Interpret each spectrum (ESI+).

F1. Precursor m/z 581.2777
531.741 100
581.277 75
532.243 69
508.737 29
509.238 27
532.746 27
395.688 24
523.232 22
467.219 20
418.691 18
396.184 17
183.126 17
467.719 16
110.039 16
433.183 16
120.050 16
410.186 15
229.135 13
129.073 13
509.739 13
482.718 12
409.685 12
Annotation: No confident match or formula. tR 248 s.

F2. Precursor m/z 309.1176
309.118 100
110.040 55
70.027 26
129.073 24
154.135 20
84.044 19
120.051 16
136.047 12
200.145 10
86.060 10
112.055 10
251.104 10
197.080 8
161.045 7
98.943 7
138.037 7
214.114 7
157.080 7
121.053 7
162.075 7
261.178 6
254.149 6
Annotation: Small ions: 86.060 C4H8NO+, 84.044 C4H6NO+. Possible markers: 84.044 (glutamate or glutamine fragment). tR 247 s.

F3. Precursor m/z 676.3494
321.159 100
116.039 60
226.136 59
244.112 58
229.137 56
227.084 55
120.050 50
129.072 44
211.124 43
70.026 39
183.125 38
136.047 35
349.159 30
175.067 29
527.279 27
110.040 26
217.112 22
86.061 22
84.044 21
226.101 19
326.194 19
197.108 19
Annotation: Small ions: 86.061 C4H8NO+, 84.044 C4H6NO+. Possible markers: 84.044 (glutamate or glutamine fragment). tR 247 s.

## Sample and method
Source: Paenibacillus
Instrument: impact HD
Material: bacterial culture extract
Time: 48 h
Medium: BHI
Project: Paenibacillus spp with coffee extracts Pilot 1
Tags: Paenibacillus, Coffee
